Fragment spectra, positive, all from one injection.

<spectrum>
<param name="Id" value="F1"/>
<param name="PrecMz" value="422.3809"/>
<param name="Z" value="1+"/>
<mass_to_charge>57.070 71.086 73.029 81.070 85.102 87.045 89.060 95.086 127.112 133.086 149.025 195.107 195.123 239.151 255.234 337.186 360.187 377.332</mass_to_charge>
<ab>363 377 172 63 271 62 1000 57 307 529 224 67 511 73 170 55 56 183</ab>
<label>"C4H9+" "C5H11+" "C3H5O2+" "C6H9+" "C6H13+" "C4H7O2+" "" "C7H11+" "C8H15O+" "" "" "" "C8H19O5+" "" "" "" "" ""</label>
</spectrum>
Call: Tentatively 2-[2-[2-(2-pentadecoxyethoxy)ethoxy]ethoxy]ethanol, CCCCCCCCCCCCCCCOCCOCCOCCOCCO or a related isomer (C23H48O5, [M+NH4]+). Class: Organooxygen compounds. Observed at 5.6 min.
Structure candidates for C23H48O5 [M+NH4]+, most likely first: 2-[2-[2-(2-pentadecoxyethoxy)ethoxy]ethoxy]ethanol, CCCCCCCCCCCCCCCOCCOCCOCCOCCO (54%); other (46%)

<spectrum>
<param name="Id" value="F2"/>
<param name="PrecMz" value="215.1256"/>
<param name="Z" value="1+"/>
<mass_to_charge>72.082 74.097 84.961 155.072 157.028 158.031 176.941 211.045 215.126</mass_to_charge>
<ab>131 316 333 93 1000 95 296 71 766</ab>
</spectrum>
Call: Small ions: 72.082 C4H10N+. No confident formula. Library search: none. Observed at 2.0 min.

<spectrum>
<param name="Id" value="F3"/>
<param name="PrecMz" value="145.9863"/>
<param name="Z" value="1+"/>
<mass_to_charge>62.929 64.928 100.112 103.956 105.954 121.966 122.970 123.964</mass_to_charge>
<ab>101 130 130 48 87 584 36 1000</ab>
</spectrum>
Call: Reads as inorganic or metal-containing ion. Observed at 5.5 min.

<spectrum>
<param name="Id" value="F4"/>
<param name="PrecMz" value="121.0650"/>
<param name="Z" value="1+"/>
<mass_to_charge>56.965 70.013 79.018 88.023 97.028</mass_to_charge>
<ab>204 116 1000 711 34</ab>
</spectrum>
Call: The ion is C8H9O+. Much of the strong signal is not assigned to this ion. Observed at 2.5 min.

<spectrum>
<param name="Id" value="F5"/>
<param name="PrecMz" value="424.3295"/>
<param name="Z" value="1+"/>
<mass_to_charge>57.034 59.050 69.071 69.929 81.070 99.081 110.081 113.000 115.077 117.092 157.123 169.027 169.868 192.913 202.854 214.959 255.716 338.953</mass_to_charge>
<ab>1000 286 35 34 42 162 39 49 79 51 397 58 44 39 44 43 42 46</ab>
<label>"C3H5O+" "C3H7O+" "" "" "C6H9+" "C6H11O+" "" "" "" "C6H13O2+" "C9H17O2+" "" "" "" "" "" "" ""</label>
</spectrum>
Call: Tentatively C=CCOCC(C)OCC(C)OCC(C)OCC(C)OCC(C)OCC(C)O (C21H42O7, [M+NH4]+). Class: Organooxygen compounds. Observed at 4.6 min.
Structure candidates for C21H42O7 [M+NH4]+, most likely first: C=CCOCC(C)OCC(C)OCC(C)OCC(C)OCC(C)OCC(C)O (59%); C=CCOC(C)COC(C)COC(C)COC(C)COC(C)COC(C)CO (in silico) (3%); other (38%)

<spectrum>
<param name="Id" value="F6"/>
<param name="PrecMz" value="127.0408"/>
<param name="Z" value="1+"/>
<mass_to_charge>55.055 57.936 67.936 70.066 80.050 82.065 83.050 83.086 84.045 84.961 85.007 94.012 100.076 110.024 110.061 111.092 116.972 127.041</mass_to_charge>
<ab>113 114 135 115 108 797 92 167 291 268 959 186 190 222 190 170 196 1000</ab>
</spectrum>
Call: Small ions: 83.050 C5H7O+, 55.055 C4H7+. No confident formula. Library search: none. Observed at 5.3 min.

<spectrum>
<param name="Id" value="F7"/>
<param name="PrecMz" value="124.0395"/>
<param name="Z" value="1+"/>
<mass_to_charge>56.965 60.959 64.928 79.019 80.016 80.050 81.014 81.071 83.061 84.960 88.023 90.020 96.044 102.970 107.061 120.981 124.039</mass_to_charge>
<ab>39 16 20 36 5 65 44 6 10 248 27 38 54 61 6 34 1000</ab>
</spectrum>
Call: Ion formula probably C6H6NO2+. A better scan would help confirm this. Observed at 5.0 min.

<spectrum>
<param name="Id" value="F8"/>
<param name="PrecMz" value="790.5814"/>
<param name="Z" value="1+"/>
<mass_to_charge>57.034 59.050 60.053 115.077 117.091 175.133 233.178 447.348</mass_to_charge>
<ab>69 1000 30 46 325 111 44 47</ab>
<label>"C3H5O+" "C3H7O+" "" "" "C6H13O2+" "C9H19O3+" "" ""</label>
</spectrum>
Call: [M+NH4]+ of C39H80O14, probably CC(O)COC(C)COC(C)COC(C)COC(C)COC(C)COC(C)COC(C)COC(C)COC(C)COC(C)COC(C)COC(C)CO. Class: Organooxygen compounds. Observed at 5.1 min.
Structure candidates for C39H80O14 [M+NH4]+, most likely first: CC(O)COC(C)COC(C)COC(C)COC(C)COC(C)COC(C)COC(C)COC(C)COC(C)COC(C)COC(C)COC(C)CO (77%); other (23%)

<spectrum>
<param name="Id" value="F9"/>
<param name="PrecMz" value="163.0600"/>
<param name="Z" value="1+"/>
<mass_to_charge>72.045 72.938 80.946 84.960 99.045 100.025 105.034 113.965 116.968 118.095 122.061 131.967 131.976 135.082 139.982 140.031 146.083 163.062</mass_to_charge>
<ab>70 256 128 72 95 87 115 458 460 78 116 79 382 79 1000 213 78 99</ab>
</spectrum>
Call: Ion formula probably C6H11O5+. Much of the strong signal is not assigned to this ion. Observed at 4.7 min.

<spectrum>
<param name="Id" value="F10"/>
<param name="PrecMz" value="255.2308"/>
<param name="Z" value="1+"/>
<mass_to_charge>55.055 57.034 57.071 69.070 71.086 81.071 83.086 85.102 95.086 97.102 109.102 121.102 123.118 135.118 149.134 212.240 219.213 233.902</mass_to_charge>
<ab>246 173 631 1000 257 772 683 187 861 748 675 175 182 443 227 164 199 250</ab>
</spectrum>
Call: Small ions: 85.102 C6H13+, 83.086 C6H11+, 81.071 C6H9+, 71.086 C5H11+, 69.070 C5H9+, 57.071 C4H9+, 57.034 C3H5O+, 55.055 C4H7+. No confident formula. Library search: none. Observed at 5.4 min.

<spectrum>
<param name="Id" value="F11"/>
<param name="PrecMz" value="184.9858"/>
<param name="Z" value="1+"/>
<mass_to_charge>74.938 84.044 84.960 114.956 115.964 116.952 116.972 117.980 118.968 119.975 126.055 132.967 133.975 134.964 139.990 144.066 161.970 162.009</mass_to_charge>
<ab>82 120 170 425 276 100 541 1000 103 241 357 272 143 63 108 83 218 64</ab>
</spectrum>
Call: Reads as inorganic or metal-containing ion. A better scan would help confirm this. Observed at 5.1 min.

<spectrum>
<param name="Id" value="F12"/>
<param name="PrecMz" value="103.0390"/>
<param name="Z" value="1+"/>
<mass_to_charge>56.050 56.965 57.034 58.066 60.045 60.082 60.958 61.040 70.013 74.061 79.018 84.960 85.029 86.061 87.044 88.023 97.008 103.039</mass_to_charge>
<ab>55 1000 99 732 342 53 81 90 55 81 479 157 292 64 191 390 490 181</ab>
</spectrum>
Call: Ion formula probably C4H7O3+. Much of the strong signal is not assigned to this ion. Observed at 1.8 min.

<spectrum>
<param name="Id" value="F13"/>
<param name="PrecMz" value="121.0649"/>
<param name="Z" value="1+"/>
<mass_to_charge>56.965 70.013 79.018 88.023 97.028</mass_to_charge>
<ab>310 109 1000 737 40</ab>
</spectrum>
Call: The ion is C8H9O+. Much of the strong signal is not assigned to this ion. Observed at 4.3 min.

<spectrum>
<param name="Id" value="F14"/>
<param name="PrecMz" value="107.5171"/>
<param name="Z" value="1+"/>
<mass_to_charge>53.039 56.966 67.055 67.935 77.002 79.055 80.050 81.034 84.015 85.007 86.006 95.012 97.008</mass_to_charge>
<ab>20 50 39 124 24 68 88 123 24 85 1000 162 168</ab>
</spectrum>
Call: No confident formula. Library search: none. Observed at 1.6 min.

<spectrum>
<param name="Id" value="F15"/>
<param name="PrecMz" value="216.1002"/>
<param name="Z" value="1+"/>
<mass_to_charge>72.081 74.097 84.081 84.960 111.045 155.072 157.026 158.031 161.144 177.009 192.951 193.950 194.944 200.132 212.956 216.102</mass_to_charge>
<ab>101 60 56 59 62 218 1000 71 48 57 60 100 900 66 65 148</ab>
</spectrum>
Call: The ion is C11H15NNaO2+. Another ion of the same compound would help confirm this. Observed at 0.4 min.

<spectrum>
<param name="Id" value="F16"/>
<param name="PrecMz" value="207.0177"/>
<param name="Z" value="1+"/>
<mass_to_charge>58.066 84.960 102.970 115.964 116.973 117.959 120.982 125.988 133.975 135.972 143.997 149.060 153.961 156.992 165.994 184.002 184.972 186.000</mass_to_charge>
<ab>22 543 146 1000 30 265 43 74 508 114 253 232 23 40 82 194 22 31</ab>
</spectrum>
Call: Reads as inorganic or metal-containing ion. Observed at 5.1 min.

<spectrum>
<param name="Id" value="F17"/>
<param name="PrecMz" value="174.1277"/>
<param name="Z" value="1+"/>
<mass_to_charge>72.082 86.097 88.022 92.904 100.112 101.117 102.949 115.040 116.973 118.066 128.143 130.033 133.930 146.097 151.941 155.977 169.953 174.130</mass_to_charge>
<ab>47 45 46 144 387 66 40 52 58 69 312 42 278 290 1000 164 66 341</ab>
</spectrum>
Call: Ion formula probably C12H16N+. Much of the strong signal is not assigned to this ion. Observed at 5.3 min.

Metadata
Acquired on: Q-Exactive
Run type: blank
Data set: Mouse Fecal Metabolites
Repository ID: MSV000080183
